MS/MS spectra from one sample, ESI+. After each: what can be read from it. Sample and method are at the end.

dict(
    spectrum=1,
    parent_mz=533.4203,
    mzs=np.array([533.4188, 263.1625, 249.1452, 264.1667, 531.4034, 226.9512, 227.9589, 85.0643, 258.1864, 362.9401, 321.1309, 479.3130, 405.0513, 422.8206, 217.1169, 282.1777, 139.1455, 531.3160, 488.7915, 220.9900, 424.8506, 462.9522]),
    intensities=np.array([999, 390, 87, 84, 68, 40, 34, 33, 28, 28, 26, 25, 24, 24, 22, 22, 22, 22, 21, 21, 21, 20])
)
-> Best ion formula, uncertain: C33H57O5+. Confidence 0.54. Observed at 9.4 min.
Fragment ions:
m/z 533.4188 C33H57O5+ (precursor)
m/z 263.1625 C16H23O3+
m/z 85.0643 C5H9O+

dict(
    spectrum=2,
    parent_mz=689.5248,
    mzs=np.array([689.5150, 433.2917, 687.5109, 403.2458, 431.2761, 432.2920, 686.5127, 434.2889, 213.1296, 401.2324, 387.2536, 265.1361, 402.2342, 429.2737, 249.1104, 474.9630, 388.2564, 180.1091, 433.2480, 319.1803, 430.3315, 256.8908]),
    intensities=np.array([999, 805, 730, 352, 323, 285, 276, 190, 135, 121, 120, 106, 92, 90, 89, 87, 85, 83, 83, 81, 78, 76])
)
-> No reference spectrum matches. Candidate ion formulas, none certain: C37H74N2O7P+ (score 0.09, explains 90%). Observed at 9.4 min.

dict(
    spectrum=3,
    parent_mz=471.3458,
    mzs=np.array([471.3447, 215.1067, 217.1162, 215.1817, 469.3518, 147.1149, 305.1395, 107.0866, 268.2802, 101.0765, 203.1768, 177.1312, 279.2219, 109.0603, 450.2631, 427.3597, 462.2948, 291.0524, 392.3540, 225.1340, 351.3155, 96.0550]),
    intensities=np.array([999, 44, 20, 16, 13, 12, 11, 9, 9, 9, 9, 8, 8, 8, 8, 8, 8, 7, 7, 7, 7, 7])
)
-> Best ion formula, uncertain: C30H47O4+. Observed at 8.7 min.

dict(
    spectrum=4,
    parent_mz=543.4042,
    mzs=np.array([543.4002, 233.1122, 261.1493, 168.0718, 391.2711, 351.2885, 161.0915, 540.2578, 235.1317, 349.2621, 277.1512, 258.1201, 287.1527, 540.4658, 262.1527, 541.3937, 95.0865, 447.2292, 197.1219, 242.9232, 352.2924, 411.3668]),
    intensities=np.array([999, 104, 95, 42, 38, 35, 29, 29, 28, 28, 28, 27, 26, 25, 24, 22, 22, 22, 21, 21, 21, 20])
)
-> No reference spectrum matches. Formula: undetermined. By mass alone: 95.0865 C7H11+. Observed at 8.8 min.

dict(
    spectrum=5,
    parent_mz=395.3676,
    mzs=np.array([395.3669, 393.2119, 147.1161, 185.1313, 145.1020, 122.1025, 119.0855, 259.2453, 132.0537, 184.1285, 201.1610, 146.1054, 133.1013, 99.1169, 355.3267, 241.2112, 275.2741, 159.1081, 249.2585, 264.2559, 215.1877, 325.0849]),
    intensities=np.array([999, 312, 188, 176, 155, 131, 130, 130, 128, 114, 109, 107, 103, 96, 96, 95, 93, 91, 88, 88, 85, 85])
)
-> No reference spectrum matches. Formula: undetermined. By mass alone: 99.1169 C7H15+. Observed at 9.1 min.

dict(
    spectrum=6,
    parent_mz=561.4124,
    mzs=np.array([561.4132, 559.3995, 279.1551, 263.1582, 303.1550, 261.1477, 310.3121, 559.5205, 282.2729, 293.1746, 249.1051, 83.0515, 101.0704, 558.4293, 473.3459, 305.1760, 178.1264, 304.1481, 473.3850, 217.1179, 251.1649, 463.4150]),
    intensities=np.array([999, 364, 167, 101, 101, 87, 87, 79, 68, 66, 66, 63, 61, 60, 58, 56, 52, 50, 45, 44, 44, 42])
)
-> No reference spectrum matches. Candidate ion formulas, none certain: C29H57N2O8+ (score 0.08, explains 77%). By mass alone: 101.0704 C4H9N2O+. Observed at 8.6 min.

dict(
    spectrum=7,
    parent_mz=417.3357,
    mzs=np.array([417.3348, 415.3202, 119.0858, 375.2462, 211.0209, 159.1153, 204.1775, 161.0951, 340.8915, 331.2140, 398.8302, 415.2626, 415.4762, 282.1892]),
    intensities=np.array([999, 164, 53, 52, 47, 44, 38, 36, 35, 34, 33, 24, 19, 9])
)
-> Best ion formula, uncertain: C27H45O3+. Observed at 8.8 min.

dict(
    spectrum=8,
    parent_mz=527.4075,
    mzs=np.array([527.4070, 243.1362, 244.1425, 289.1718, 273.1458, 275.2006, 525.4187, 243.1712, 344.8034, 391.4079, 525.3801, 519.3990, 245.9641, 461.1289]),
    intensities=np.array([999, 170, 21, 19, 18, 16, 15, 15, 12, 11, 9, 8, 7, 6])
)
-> Best ion formula, uncertain: C32H56NaO4+. Confidence 0.54. Observed at 9.2 min.
Fragment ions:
m/z 527.4070 C32H56NaO4+ (precursor)
m/z 243.1712 C15H24NaO+

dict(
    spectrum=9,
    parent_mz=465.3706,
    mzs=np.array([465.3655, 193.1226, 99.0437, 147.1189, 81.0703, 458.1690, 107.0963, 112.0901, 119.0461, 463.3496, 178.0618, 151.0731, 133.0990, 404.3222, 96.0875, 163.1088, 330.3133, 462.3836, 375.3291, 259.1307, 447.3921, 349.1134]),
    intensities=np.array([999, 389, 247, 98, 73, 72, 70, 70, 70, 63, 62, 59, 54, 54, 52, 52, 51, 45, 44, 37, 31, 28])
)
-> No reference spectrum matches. Candidate ion formulas, none certain: C27H49N2O4+ (score 0.17, explains 65%). Observed at 8.7 min.

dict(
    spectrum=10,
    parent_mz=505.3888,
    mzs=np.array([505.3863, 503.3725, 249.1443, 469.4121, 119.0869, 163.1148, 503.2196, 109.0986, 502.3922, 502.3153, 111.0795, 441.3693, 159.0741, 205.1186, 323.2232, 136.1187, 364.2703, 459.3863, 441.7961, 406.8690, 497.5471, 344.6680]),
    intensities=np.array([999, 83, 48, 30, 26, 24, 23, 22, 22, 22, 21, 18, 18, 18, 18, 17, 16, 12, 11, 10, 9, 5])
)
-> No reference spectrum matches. Formula: undetermined. Mass differences fit HCl to 469.4121, CH2O2 to 459.3863, CH2O2 + H2O to 441.3693. Observed at 8.8 min.

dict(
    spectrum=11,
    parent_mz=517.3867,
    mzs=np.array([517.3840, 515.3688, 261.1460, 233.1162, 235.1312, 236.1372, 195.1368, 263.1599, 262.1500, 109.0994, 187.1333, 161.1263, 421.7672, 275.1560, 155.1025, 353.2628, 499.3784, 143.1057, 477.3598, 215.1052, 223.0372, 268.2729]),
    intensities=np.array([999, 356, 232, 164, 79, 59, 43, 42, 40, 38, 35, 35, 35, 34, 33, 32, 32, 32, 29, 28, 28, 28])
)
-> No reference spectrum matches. Formula: undetermined. Observed at 8.5 min.

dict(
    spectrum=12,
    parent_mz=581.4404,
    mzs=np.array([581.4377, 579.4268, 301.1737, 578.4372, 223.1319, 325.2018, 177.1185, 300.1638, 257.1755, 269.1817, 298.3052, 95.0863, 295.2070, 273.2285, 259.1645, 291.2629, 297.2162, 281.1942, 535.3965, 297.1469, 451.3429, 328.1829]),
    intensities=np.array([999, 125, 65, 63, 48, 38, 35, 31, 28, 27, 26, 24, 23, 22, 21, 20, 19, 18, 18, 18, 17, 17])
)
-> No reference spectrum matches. Formula: undetermined. Mass differences fit C2H6O to 535.3965. By mass alone: 95.0863 C7H11+. Observed at 8.9 min.

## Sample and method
Mass spectrometer: maXis
Sample: method: C18 reverse phase, ESI positive, maXis; run type: blank
Title: Shiseido skin samples
Accession: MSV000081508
